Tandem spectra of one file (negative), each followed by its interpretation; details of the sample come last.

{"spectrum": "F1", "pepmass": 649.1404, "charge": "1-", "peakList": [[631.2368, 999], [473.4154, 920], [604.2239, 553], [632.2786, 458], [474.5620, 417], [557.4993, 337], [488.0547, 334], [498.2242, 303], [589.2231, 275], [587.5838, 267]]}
Ion formula probably C29H29O17-. Some main peaks are unassigned, so the spectrum may be mixed. It comes off at 3233 s. Collision energy 35.

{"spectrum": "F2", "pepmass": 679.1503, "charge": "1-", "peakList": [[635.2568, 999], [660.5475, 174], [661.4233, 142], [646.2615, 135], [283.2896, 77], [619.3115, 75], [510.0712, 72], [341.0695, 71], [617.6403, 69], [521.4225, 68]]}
Ion formula probably C30H31O18-. Some main peaks are unassigned, so the spectrum may be mixed. It comes off at 3221 s. Collision energy 35.

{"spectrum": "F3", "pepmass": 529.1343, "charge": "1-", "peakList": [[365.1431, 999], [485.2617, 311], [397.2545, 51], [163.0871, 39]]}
Ion formula probably C26H25O12-. This ion alone may not settle the call. It comes off at 3212 s. Collision energy 35.

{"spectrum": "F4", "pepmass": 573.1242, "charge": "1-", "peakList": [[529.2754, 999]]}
Ion formula probably C27H25O14-. This ion alone may not settle the call. Some main peaks are unassigned, so the spectrum may be mixed. It comes off at 3231 s. Collision energy 35.

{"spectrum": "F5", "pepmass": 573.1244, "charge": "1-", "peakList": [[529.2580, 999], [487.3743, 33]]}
Ion formula probably C27H25O14-. This ion alone may not settle the call. Some main peaks are unassigned, so the spectrum may be mixed. It comes off at 3228 s. Collision energy 35.

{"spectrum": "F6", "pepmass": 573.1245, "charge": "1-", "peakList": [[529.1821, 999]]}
Ion formula probably C27H25O14-. This ion alone may not settle the call. Some main peaks are unassigned, so the spectrum may be mixed. It comes off at 3233 s. Collision energy 35.

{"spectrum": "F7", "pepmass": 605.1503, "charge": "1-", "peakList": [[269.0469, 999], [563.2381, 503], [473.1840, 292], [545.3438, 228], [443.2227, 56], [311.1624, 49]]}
The ion is C28H29O15-. This scan alone may not settle the call. It comes off at 3242 s. Collision energy 35.

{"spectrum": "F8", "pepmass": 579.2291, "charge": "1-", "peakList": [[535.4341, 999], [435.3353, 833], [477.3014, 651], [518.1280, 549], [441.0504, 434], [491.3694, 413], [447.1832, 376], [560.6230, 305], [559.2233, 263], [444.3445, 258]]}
Ion formula probably C25H39O15-. Some main peaks are unassigned, so the spectrum may be mixed. It comes off at 3234 s. Collision energy 35.

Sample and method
Listed for the study as a whole: Petroselinum crispum, blank sample
Mass spectrometer: LTQ-FT (Thermo Fisher Scientific)
This injection: tissue: shoot; treatment: cultivation shelf grown; organism: Petroselinum crispum; cultivar: Paramount
Data set: LC-MS analysis of parsley
